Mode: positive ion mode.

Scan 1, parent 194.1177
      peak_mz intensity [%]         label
     194.1177           100 C11H16NO2+ (precursor)
     135.0441            50 C8H7O2+ (C3H9N lost)
      58.0656            14 C3H8N+ (C8H8O2 lost)
      58.9609             3
     107.0496             2 C7H7O+ (C4H9NO lost)
     136.0474             2
      99.9869             2
     117.9976             2
     170.9736             2
     141.9703             1
ID: [M]+ of C11H16NO2; best candidate, uncertain: (4-carboxyphenyl)methyl-trimethylazanium, C[N+](C)(C)Cc1ccc(C(=O)O)cc1. Estimated probability 0.57. Retention 4.1 min.
Candidates for C11H16NO2 [M]+, with the chance of each: (4-carboxyphenyl)methyl-trimethylazanium, C[N+](C)(C)Cc1ccc(C(=O)O)cc1 (0.57); (3-carboxyphenyl)methyl-trimethylazanium, C[N+](C)(C)Cc1cccc(C(=O)O)c1 (0.06); none of these (0.37)

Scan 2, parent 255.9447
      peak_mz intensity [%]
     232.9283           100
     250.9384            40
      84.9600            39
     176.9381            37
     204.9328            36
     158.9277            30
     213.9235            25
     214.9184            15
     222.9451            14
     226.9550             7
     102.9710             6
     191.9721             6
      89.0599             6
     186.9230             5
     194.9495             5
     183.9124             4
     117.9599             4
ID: Likely inorganic or metal-containing ion. Estimated probability 0.80. Retention 4.1 min.

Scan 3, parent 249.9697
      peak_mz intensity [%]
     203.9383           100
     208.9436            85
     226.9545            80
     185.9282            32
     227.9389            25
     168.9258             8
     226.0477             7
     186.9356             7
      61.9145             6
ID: Likely inorganic or metal-containing ion. Estimated probability 0.80. Retention 4.2 min.

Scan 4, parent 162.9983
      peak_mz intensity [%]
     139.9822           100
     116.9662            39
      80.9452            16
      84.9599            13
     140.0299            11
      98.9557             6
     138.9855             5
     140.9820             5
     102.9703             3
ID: Likely inorganic or metal-containing ion. Estimated probability 0.80. Retention 4.2 min.

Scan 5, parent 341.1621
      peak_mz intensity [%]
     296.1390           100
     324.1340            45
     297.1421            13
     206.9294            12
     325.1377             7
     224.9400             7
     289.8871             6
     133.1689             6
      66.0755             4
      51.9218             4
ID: Ranked ion formulas (unconfirmed): C18H21N4O3+ (score 0.69, explains 44%). Top candidate: [M+H]+ of C18H20N4O3. Assuming C18H21N4O3+: assigned ions: 324.1340 C18H18N3O3+, 296.1390 C17H18N3O2+. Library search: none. Retention 4.3 min.

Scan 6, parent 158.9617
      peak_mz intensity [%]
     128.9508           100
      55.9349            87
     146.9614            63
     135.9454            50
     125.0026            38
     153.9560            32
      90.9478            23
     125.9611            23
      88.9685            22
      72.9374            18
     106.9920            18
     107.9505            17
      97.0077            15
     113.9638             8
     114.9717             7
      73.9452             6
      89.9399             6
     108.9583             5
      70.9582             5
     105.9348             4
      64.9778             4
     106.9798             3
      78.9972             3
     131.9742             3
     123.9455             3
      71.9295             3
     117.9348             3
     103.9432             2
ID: Likely inorganic or metal-containing ion. Estimated probability 0.80. Retention 4.3 min.

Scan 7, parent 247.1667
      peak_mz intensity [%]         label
     124.0869           100 C6H10N3+ (C6H9N3 lost)
     237.9082            16
      84.9597             7
     179.9035             4
     212.9630             3
     178.1517             3
ID: Best ion formula, uncertain: C12H19N6+. Estimated probability 0.89. Retention 4.3 min.

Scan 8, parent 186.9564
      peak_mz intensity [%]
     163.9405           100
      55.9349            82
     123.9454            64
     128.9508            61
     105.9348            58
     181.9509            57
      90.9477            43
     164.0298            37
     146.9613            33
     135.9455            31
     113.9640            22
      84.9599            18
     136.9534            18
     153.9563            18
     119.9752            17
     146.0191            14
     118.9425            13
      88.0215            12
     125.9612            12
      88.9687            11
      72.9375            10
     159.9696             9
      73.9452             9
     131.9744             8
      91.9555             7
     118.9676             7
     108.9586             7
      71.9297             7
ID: Likely inorganic or metal-containing ion. Estimated probability 0.80. Retention 4.3 min.

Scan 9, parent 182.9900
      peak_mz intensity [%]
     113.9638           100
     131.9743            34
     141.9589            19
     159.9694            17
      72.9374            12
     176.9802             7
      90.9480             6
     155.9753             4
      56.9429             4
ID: Likely inorganic or metal-containing ion. Estimated probability 0.80. Retention 4.3 min.

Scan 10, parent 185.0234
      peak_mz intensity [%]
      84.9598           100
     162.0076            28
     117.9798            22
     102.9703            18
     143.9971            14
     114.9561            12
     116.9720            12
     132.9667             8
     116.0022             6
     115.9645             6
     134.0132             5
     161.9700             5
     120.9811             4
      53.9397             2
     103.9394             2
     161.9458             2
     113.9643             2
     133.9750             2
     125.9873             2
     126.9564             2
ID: Likely inorganic or metal-containing ion. Estimated probability 0.80. Retention 4.3 min.

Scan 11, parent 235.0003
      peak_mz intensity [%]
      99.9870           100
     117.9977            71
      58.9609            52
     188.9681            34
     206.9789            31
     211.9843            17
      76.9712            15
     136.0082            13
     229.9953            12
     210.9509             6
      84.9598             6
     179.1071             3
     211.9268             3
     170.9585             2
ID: Likely inorganic or metal-containing ion. Estimated probability 0.80. Retention 4.3 min.

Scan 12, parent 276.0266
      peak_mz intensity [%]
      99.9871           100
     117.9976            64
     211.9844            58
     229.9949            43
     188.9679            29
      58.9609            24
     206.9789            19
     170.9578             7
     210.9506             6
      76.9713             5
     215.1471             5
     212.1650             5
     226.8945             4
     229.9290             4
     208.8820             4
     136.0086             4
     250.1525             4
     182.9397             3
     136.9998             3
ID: Likely inorganic or metal-containing ion. Estimated probability 0.80. Retention 4.4 min.

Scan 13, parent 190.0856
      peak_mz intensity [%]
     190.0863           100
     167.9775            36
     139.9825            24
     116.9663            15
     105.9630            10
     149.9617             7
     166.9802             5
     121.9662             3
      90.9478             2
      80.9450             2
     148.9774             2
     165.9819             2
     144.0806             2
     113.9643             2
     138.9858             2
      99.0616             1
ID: Best ion formula, uncertain: C11H12NO2+. Retention 4.4 min.

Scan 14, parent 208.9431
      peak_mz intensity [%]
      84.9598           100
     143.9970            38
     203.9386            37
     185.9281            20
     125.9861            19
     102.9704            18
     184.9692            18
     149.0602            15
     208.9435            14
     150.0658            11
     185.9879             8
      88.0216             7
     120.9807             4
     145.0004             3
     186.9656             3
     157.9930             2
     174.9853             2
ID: Likely inorganic or metal-containing ion. Estimated probability 0.80. Retention 4.4 min.

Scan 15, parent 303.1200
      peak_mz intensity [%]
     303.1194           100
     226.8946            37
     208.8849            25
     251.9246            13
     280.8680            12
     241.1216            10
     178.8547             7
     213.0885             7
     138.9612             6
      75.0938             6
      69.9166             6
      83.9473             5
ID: Best ion formula, uncertain: C15H20NaO5+. This ion alone may not settle the call. Retention 4.4 min.

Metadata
MS platform: Q-Exactive plus
Dose: concentration level 3
Run type: standard
Material: NIH standard mixture
Method: MS1 resolution 17K, TOP4
Data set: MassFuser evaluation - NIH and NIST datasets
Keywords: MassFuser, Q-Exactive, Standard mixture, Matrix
